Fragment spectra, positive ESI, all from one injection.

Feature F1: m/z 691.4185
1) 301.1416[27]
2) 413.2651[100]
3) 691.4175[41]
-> Composition C40H60NaO8+; not identified further. This scan alone may not settle the call. tR 207 s.
Annotated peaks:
413.2651 C24H38NaO4+
691.4175 precursor

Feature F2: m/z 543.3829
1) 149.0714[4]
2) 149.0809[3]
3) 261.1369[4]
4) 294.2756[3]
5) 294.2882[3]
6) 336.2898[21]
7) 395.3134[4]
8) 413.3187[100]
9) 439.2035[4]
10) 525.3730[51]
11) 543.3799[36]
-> Ion formula probably C29H55N2O5S+. tR 197 s.
Possible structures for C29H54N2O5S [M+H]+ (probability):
CCCCCCCCC=CCCCCCCCC(=O)SCCNC(=O)CCNC(=O)C(O)C(C)(C)CO (in silico): 0.15
not listed: 0.85
Annotated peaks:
149.0714 C8H9N2O+
336.2898 C21H38NO2+
525.3730 C29H53N2O4S+
543.3799 precursor

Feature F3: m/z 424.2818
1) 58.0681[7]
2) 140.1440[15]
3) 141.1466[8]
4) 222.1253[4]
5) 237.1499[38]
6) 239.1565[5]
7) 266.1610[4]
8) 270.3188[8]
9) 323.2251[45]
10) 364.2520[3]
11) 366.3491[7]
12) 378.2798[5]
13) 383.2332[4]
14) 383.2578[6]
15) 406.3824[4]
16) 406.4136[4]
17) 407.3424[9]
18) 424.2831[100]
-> Low-mass fragments fit 140.1440 C9H18N+. Candidate ion formulas, none certain: C27H38NO3+ (43% of fragment height). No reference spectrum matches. tR 200 s.

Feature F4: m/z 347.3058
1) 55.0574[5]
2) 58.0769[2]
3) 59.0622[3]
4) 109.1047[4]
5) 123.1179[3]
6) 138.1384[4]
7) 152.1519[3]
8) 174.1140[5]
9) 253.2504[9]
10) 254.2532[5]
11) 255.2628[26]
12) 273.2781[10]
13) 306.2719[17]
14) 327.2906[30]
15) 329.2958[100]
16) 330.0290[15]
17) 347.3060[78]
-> Likely formula C20H43O2P ([M+H]+, ion C20H44O2P+). This scan alone may not settle the call. tR 193 s.
Possible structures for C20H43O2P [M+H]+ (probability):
didecylphosphinic acid, CCCCCCCCCCP(=O)(O)CCCCCCCCCC: 0.25
8-dihexylphosphoryloctan-1-ol, CCCCCCP(=O)(CCCCCC)CCCCCCCCO: 0.03
not listed: 0.72

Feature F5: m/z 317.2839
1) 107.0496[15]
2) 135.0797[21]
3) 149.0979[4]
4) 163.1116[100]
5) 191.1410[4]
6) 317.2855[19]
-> Ion formula probably C22H37O+. tR 196 s.
Annotated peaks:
107.0496 C7H7O+
135.0797 C9H11O+
163.1116 C11H15O+
317.2855 precursor

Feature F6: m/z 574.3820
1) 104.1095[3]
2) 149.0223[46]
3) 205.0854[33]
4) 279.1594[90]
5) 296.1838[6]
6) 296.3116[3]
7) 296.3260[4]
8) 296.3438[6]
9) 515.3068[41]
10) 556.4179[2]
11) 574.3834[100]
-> Likely formula C28H58NO7P ([M+Na]+, ion C28H58NNaO7P+). Class: Glycerophospholipids. tR 199 s.
Annotated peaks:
149.0223 C8H5O3+
205.0854 C12H13O3+
279.1594 C16H23O4+
574.3834 precursor

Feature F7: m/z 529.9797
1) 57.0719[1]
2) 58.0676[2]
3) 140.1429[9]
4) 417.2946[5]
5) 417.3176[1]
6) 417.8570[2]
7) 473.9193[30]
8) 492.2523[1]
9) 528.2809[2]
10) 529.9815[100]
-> Losses from the precursor: C4H8 to 473.9193. Low-mass fragments fit 140.1429 C9H18N+. No formula scored well. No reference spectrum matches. tR 191 s.

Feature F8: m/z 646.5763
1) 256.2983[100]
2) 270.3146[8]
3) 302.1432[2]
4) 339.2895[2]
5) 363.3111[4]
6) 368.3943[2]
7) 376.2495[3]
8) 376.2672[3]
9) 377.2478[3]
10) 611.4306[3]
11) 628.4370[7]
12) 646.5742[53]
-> Candidate ion formulas, none certain: C41H76NO4+ (57% of fragment height). Under C41H76NO4+: assigned ions: 270.3146 C18H40N+, 256.2983 C17H38N+. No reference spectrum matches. tR 204 s.

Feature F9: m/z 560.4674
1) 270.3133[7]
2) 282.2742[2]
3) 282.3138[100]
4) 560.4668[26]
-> Candidate ion formulas, none certain: C35H62NO4+ (53% of fragment height). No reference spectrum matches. tR 203 s.

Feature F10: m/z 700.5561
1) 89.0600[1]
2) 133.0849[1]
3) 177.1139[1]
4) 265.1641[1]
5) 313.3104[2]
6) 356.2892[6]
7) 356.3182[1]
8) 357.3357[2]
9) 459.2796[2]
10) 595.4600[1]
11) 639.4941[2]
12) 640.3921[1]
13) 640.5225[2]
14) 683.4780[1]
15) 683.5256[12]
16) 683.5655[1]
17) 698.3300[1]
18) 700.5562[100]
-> Likely formula C36H74O11 ([M+NH4]+, ion C36H78NO11+). This scan alone may not settle the call. tR 194 s.
Possible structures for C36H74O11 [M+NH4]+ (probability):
CCCCCCCCCCCCCCCCOCCOCCOCCOCCOCCOCCOCCOCCOCCOCCO: 0.40
not listed: 0.60
Annotated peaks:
89.0600 C4H9O2+
133.0849 C6H13O3+
265.1641 C12H25O6+
313.3104 C20H41O2+
357.3357 C22H45O3+
459.2796 C20H43O11+
683.5256 C36H75O11+
700.5562 precursor

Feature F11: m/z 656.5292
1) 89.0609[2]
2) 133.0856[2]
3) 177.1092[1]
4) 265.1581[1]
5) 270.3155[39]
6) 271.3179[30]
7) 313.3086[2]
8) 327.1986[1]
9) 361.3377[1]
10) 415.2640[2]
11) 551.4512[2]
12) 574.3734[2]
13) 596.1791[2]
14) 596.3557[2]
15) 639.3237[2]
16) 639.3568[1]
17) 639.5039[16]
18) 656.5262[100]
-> Ion formula probably C34H74NO10+. tR 199 s.
Annotated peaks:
270.3155 C18H40N+
313.3086 C20H41O2+
551.4512 C30H63O8+
639.5039 C34H71O10+
656.5262 precursor

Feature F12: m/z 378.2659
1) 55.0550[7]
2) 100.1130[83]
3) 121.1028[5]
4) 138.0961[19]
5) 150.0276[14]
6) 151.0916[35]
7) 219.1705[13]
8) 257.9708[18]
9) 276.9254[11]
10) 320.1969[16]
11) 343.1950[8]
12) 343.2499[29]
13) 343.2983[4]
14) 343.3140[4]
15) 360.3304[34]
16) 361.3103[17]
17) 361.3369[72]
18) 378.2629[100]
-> Ion formula probably C22H36NO4+. This scan alone may not settle the call. tR 190 s.

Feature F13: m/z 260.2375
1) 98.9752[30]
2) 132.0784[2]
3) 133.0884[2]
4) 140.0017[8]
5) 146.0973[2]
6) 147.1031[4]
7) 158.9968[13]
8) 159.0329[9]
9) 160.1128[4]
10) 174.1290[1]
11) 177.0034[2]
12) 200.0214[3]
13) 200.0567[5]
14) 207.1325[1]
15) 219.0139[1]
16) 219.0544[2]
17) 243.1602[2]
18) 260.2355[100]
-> Low-mass fragments fit 160.1128 C11H14N+, 146.0973 C10H12N+. No formula scored well. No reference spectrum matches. tR 195 s.

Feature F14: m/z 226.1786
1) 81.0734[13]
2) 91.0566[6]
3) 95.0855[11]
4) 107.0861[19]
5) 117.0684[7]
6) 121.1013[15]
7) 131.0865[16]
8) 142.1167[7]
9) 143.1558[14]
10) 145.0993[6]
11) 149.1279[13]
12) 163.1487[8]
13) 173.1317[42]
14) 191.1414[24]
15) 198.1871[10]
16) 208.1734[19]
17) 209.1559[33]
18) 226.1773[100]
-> Losses from the precursor: H2O + NH3 to 191.1414. Low-mass fragments fit 121.1013 C9H13+, 95.0855 C7H11+. No formula scored well. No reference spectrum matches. tR 197 s.

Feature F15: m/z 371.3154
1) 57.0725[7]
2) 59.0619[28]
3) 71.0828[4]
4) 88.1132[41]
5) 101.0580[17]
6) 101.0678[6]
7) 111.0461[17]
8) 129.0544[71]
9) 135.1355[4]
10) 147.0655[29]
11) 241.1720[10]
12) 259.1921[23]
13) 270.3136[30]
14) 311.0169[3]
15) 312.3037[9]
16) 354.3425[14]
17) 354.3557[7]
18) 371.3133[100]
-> Likely formula C22H42O4 ([M+H]+, ion C22H43O4+). tR 202 s.

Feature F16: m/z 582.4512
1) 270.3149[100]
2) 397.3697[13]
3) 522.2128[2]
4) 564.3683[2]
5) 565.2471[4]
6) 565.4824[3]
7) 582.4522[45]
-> Candidate ion formulas, none certain: C37H60NO4+ (61% of fragment height). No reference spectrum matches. tR 204 s.

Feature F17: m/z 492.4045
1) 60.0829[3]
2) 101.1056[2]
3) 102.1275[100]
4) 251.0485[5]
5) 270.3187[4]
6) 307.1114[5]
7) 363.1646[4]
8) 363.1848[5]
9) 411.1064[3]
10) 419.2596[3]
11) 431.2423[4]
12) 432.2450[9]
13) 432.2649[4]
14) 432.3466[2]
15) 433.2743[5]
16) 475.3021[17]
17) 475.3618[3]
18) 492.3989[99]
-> Low-mass fragments fit 102.1275 C6H16N+. Candidate ion formulas, none certain: C30H54NO4+ (28% of fragment height). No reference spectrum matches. tR 206 s.

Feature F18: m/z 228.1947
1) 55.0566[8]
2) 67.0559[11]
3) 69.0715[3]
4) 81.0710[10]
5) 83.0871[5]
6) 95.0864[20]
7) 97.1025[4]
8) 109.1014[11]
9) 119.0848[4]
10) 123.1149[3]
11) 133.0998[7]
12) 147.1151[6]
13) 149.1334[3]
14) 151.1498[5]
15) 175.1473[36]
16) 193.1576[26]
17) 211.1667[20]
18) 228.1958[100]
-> Composition C13H26NO2+; not identified further. This scan alone may not settle the call. tR 197 s.
Annotated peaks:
95.0864 C7H11+
109.1014 C8H13+
119.0848 C9H11+
149.1334 C11H17+
175.1473 C13H19+
193.1576 C13H21O+
228.1958 precursor

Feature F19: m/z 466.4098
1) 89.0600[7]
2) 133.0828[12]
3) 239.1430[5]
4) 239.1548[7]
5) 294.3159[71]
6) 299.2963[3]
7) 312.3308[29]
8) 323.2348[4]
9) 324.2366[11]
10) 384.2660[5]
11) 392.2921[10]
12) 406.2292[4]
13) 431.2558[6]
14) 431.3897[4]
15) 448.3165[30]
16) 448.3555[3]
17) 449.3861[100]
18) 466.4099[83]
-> Tentatively CCCCCCCCCCCCCCCOCCOCCOCCOCCOCCO or a related isomer (C25H52O6, [M+NH4]+). tR 188 s.

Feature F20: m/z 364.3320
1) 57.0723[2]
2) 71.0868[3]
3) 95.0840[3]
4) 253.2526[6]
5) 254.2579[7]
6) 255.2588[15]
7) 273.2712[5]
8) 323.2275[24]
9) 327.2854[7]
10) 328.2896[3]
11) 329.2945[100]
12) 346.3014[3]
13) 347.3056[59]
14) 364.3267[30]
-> Ion formula probably C22H42N3O+. This ion alone may not settle the call. tR 193 s.
Annotated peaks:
253.2526 C17H33O+
254.2579 C15H32N3+
329.2945 C22H37N2+
347.3056 C22H39N2O+

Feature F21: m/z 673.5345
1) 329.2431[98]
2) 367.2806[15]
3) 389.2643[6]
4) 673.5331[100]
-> Candidate ion formulas, none certain: C37H73N2O8+ (89% of fragment height). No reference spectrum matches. tR 194 s.

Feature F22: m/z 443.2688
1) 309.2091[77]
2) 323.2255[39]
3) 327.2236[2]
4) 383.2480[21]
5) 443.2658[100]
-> Losses from the precursor: C2H4O2 to 383.2480. Candidate ion formulas, none certain: C21H39N4O4S+ (96% of fragment height). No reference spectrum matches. tR 191 s.

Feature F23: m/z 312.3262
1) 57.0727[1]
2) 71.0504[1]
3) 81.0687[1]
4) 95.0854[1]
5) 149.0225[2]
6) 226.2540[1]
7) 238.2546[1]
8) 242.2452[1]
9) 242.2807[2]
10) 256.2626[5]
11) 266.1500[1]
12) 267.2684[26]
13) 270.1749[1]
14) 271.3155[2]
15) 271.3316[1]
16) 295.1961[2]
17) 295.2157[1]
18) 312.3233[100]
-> Losses from the precursor: C2H7N to 267.2684, C4H8 to 256.2626. Candidate ion formulas, none certain: C20H42NO+ (35% of fragment height). The first would be C20H41NO as [M+H]+. Under C20H42NO+: peaks explained: 267.2684 C18H35O+, 256.2626 C16H34NO+, 95.0854 C7H11+. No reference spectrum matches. tR 205 s.

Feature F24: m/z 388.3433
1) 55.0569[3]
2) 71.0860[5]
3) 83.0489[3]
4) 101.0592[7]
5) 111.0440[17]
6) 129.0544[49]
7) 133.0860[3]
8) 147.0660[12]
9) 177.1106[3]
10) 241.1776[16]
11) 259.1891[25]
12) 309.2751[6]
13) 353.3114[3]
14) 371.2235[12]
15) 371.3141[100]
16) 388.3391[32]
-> [M+NH4]+ of C22H42O4, probably Di(2-ethylhexyl) adipate, CCCCC(CC)COC(=O)CCCCC(=O)OCC(CC)CCCC. tR 203 s.
Possible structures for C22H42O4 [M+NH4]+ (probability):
Di(2-ethylhexyl) adipate, CCCCC(CC)COC(=O)CCCCC(=O)OCC(CC)CCCC: 0.84
Dioctyl adipate, CCCCCCCCOC(=O)CCCCC(=O)OCCCCCCCC: 0.07
not listed: 0.09
Annotated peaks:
71.0860 C5H11+
101.0592 C5H9O2+
111.0440 C6H7O2+
129.0544 C6H9O3+
147.0660 C6H11O4+
259.1891 C14H27O4+
371.3141 C22H43O4+
388.3391 precursor

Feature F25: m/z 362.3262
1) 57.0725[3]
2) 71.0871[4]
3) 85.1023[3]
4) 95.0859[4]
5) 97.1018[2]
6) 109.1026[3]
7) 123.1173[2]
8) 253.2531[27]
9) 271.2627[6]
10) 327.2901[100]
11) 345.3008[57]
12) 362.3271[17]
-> Probably MG 17:0, C20H40O4, as [M+NH4]+. tR 188 s.
Annotated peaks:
253.2531 C17H33O+
271.2627 C17H35O2+
327.2901 C20H39O3+
345.3008 C20H41O4+
362.3271 precursor

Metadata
Organism or sample type: Mus musculus
Material: dorsal root ganglia
Treatment: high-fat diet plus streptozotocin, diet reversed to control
Time: 24 weeks of age
Strain: C57BL/6
Data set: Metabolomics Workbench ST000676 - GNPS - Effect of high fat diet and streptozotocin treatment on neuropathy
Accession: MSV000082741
